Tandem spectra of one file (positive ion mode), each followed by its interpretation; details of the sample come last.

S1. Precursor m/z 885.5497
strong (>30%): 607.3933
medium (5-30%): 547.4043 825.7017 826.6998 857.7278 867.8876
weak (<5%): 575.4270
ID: [M+H]+ of C55H72N4O6; a weak lead is Pheophytin-b, C=Cc1c(C)c2cc3nc(c4c5[nH]c(cc6nc(cc1[nH]2)C(C=O)=C6CC)c(C)c5C(=O)C4C(=O)OC)C(CCC(=O)OCC=C(C)CCCC(C)CCCC(C)CCCC(C)C)C3C or something close to it. Likely class: Tetrapyrroles and derivatives. A better scan would help confirm this. Elutes at 1353 s.
Peaks:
607.3933 C45H51O+
547.4043 C39H51N2+
Chance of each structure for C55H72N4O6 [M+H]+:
Pheophytin-b, C=Cc1c(C)c2cc3nc(c4c5[nH]c(cc6nc(cc1[nH]2)C(C=O)=C6CC)c(C)c5C(=O)C4C(=O)OC)C(CCC(=O)OCC=C(C)CCCC(C)CCCC(C)CCCC(C)C)C3C, p=0.61
none of these, p=0.39

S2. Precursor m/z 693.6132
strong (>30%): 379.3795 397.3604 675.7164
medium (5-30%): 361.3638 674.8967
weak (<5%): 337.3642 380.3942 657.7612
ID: The ion is C42H81N2O5+. A better scan would help confirm this. Elutes at 1355 s.

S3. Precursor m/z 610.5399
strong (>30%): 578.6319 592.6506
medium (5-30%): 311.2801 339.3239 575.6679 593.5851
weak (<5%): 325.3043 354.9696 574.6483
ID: Reads as inorganic or metal-containing ion. Elutes at 1355 s.

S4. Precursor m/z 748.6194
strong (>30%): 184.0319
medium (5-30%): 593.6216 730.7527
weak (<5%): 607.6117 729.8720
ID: Ion formula probably C42H87NO7P+. A better scan would help confirm this. Elutes at 1356 s.

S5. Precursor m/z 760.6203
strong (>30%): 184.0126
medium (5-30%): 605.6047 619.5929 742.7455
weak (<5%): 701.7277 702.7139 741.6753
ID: Ion formula probably C43H87NO7P+. Likely class: Glycerophospholipids. A better scan would help confirm this. Elutes at 1349 s.

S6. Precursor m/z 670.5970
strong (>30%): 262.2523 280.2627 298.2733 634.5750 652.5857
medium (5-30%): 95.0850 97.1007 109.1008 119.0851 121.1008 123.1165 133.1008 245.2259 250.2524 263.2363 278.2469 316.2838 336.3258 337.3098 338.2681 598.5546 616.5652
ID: Tentatively the lipid Cer 40:1;O5 (C40H79NO6, [M+H]+). Elutes at 1347 s.
Peaks:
652.5857 C40H78NO5+ loss of H2O
634.5750 C40H76NO4+ loss of 2 H2O
616.5652 C40H74NO3+ loss of 3 H2O
598.5546 C40H72NO2+ loss of H8O4
338.2681 C20H36NO3+
337.3098 C22H41O2+
336.3258 C22H42NO+
316.2838 C18H38NO3+
298.2733 C18H36NO2+
280.2627 C18H34NO+
278.2469 C18H32NO+
263.2363 C18H31O+
262.2523 C18H32N+
250.2524 C17H32N+
245.2259 C18H29+
133.1008 C10H13+
123.1165 C9H15+
121.1008 C9H13+
119.0851 C9H11+
109.1008 C8H13+
97.1007 C7H13+
95.0850 C7H11+

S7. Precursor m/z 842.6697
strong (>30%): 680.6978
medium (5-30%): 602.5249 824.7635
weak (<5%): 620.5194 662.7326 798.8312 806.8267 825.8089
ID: Ion formula probably C48H92NO10+. A better scan would help confirm this. Elutes at 1348 s.

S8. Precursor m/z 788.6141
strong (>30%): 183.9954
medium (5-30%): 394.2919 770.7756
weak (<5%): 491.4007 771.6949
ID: Ion formula probably C44H87NO8P+. Elutes at 1357 s.

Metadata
Source given for the study: soil microbial community
Mass spectrometer: LTQ Orbitrap Velos Pro
Preparation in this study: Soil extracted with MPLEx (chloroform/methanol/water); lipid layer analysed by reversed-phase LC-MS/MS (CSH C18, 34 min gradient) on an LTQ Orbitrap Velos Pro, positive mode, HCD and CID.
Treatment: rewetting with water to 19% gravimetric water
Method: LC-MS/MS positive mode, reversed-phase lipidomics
Time: 20 min after wet-up
Material: arid grassland soil
Study: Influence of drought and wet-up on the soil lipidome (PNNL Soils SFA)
